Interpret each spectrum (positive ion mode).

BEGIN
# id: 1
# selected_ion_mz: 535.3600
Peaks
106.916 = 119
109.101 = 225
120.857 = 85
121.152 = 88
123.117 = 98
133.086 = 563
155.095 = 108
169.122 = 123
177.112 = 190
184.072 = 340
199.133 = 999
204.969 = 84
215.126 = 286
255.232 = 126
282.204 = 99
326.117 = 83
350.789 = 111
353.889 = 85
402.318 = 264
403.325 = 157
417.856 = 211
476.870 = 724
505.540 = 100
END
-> Fragments with one fitting formula: 133.086 C6H13O3+, 123.117 C9H15+, 109.101 C8H13+. Retention 1151 s.

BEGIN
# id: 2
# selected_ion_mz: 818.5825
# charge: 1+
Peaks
133.086 = 108 (C6H13O3+)
177.112 = 21
255.232 = 999 (C16H31O2+)
END
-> Likely CCCCCCCCCCCCCC(=O)OCCOCCOCCOCCOCCOCCOCCOCCOCCOCCOCCOCCOCCO or a close isomer (C40H80O15, [M+NH4]+). Likely class: Fatty Acyls. Confidence 0.77. Retention 1159 s.
Ranked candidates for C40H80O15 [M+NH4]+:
  CCCCCCCCCCCCCC(=O)OCCOCCOCCOCCOCCOCCOCCOCCOCCOCCOCCOCCOCCO, p=0.77
  other, p=0.23

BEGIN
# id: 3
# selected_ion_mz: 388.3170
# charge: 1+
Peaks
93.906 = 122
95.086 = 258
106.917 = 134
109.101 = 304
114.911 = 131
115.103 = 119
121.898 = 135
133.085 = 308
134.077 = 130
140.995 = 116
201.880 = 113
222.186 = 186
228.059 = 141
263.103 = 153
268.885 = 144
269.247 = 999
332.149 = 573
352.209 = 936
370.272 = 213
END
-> Fragments with one fitting formula: 109.101 C8H13+, 95.086 C7H11+. Retention 1161 s.

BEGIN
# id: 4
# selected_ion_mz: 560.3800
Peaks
103.039 = 999 (C4H7O3+)
121.065 = 130 (C8H9O+)
133.086 = 91 (C6H13O3+)
147.065 = 87 (C6H11O4+)
147.080 = 39
149.096 = 14
165.091 = 202 (C10H13O2+)
167.107 = 11
177.112 = 20
191.092 = 24
209.117 = 85 (C12H17O3+)
235.117 = 64 (C10H19O6+)
247.205 = 145 (C17H27O+)
261.220 = 14
273.221 = 13
291.232 = 259 (C19H31O2+)
305.247 = 33
335.258 = 20
403.232 = 14
417.211 = 37
560.381 = 49 (C29H54NO9+ (precursor))
END
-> Tentatively CCCCCCCCCc1ccc(OCCOCCOCCOCCOCCOCCOCC(=O)O)cc1 or a related isomer (C29H50O9, [M+NH4]+). Confidence 0.50. Retention 1164 s.
Ranked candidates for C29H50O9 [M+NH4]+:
  CCCCCCCCCc1ccc(OCCOCCOCCOCCOCCOCCOCC(=O)O)cc1, p=0.20
  CCC(C)CCC(CC)c1ccc(OCCOCCOCCOCCOCCOCCOCC(=O)O)cc1, p=0.06
  other, p=0.74

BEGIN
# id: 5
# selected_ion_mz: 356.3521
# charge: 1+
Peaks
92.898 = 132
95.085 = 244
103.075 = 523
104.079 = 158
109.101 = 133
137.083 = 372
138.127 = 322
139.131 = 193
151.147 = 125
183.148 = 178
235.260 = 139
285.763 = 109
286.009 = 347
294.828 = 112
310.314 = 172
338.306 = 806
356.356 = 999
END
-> Tentative composition C22H46NO2+. A better scan would help confirm this. Retention 1169 s.

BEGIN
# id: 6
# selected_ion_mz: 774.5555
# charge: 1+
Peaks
133.086 = 114 (C6H13O3+)
177.112 = 22
255.231 = 999 (C16H31O2+)
299.258 = 10
END
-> Tentatively CCCCCCCCCCCCCC(=O)OCCOCCOCCOCCOCCOCCOCCOCCOCCOCCOCCOCCO or a related isomer (C38H76O14, [M+NH4]+). Confidence 0.51. Retention 1176 s.
Ranked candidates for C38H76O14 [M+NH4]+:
  CCCCCCCCCCCCCC(=O)OCCOCCOCCOCCOCCOCCOCCOCCOCCOCCOCCOCCO, p=0.51
  other, p=0.49

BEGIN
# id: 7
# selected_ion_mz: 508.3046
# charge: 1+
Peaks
104.107 = 29
107.049 = 17
133.065 = 86 (C9H9O+)
135.080 = 428 (C9H11O+)
161.096 = 77 (C11H13O+)
163.112 = 12
173.096 = 29
184.073 = 20
189.127 = 29
191.106 = 999 (C12H15O2+)
285.148 = 178 (C18H21O3+)
341.211 = 227 (C22H29O3+)
END
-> [M+NH4]+ of C31H38O5; best candidate, uncertain: CC(C)(C)c1ccc(OCC(O)COc2ccc(C(C)(C)c3ccc(OCC4CO4)cc3)cc2)cc1. Confidence 0.53. Retention 1183 s.
Ranked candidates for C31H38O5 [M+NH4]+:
  CC(C)(C)c1ccc(OCC(O)COc2ccc(C(C)(C)c3ccc(OCC4CO4)cc3)cc2)cc1, p=0.53
  CCC(C)c1ccc(OCC(O)COc2ccc(C(C)(C)c3ccc(OCC4CO4)cc3)cc2)cc1 (in silico), p=0.03
  other, p=0.44

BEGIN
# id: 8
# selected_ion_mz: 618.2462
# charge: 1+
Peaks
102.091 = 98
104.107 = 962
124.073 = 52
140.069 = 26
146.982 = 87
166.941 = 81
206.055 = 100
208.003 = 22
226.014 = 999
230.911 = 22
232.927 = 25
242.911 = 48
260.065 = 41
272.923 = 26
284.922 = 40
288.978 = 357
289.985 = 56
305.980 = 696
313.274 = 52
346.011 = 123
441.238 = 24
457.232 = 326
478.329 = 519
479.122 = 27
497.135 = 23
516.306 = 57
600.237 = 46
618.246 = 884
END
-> Candidate ion formulas, none certain: C23H50NNaO10PS2+ 0.75. If right, neutral C23H50NO10PS2, [M+Na]+. Under C23H50NNaO10PS2+: main product ions: 600.237 C23H48NNaO9PS2+, 478.329 C22H50NNaO6P+, 313.274 C19H37O3+, 206.055 C5H14NNaO4P+, 146.982 C2H5NaO4P+, 124.073 C5H11NNaO+, 104.107 C5H14NO+, 102.091 C5H12NO+. Retention 1193 s.

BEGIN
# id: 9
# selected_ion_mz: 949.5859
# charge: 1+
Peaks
251.046 = 41
307.109 = 215 (C16H20O4P+)
363.172 = 999
419.234 = 278
475.297 = 29
END
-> Tentative composition C56H87O8P2+. Confidence 0.76. Retention 1220 s.
Ranked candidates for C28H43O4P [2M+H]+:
  bis(2,4-ditert-butylphenyl) hydrogen phosphate, CC(C)(C)c1ccc(OP(=O)(O)Oc2ccc(C(C)(C)C)cc2C(C)(C)C)c(C(C)(C)C)c1, p=0.30
  bis(2,6-ditert-butylphenyl) hydrogen phosphate, CC(C)(C)c1cccc(C(C)(C)C)c1OP(=O)(O)Oc1c(C(C)(C)C)cccc1C(C)(C)C, p=0.06
  bis(2,3-ditert-butylphenyl) hydrogen phosphate, CC(C)(C)c1cccc(OP(=O)(O)Oc2cccc(C(C)(C)C)c2C(C)(C)C)c1C(C)(C)C, p=0.03
  other, p=0.61

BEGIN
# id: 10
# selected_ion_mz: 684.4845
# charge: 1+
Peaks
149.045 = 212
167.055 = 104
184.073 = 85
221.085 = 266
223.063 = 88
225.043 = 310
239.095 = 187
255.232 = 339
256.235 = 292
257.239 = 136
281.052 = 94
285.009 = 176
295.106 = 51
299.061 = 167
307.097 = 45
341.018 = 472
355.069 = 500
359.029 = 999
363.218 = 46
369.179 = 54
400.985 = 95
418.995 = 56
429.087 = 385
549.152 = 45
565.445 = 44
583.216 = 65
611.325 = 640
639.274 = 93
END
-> Reads as siloxane background ion. Confidence 0.95. Retention 1223 s.

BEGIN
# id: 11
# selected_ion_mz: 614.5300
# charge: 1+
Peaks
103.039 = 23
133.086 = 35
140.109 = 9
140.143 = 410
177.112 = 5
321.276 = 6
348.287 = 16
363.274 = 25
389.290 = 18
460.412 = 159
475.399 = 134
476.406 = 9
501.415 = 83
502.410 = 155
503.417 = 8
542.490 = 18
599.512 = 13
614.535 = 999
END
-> Reads as inorganic or metal-containing ion. A better scan would help confirm this. Confidence 0.78. Retention 1225 s.

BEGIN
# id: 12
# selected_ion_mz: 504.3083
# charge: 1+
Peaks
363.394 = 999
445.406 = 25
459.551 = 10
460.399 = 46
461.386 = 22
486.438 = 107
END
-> The ion is C25H47NO7P+. A better scan would help confirm this. Some main peaks are unassigned, so the spectrum may be mixed. Retention 1233 s.

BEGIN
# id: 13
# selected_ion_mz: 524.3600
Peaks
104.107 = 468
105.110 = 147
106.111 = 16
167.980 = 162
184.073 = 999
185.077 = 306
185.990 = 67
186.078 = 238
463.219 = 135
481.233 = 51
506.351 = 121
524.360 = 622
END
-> Tentative composition C26H53NO7P+. The selected precursor is its M+2 isotope peak. Confidence 0.74. Retention 1237 s.

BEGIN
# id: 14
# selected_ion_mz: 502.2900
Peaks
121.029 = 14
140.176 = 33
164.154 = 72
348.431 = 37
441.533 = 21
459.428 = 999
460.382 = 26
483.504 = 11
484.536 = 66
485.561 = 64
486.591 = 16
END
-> The ion is C23H46NNaO7P+. A better scan would help confirm this. Some main peaks are unassigned, so the spectrum may be mixed. Retention 1240 s.

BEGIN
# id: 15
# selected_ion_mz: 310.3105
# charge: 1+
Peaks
95.086 = 506 (C7H11+)
97.101 = 501 (C7H13+)
99.081 = 95 (C6H11O+)
107.085 = 108 (C8H11+)
109.101 = 839 (C8H13+)
111.117 = 567 (C8H15+)
121.101 = 188 (C9H13+)
123.117 = 808 (C9H15+)
125.132 = 110 (C9H17+)
127.112 = 398 (C8H15O+)
135.117 = 242 (C10H15+)
137.132 = 455 (C10H17+)
141.128 = 93 (C9H17O+)
149.132 = 455 (C11H17+)
151.148 = 999 (C11H19+)
163.148 = 152 (C12H19+)
165.164 = 401 (C12H21+)
167.143 = 231 (C11H19O+)
169.159 = 127 (C11H21O+)
177.164 = 143
191.179 = 423
198.147 = 78
205.195 = 187
207.211 = 79 (C15H27+)
233.226 = 147 (C17H29+ loss of C3H11NO)
275.273 = 160 (C20H35+ loss of H2O + NH3)
293.283 = 75 (C20H37O+ loss of NH3)
310.311 = 538 (C20H40NO+ (precursor))
END
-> Tentative composition C20H40NO+. Confidence 0.55. Retention 1240 s.

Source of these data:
Organism: Homo sapiens
Mass spectrometer: LTQ Orbitrap Velos
Material: primary human airway epithelial cells
Method: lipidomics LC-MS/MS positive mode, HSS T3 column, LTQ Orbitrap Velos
Time: 12 h
Treatment: icMERS-CoV infection
Dataset: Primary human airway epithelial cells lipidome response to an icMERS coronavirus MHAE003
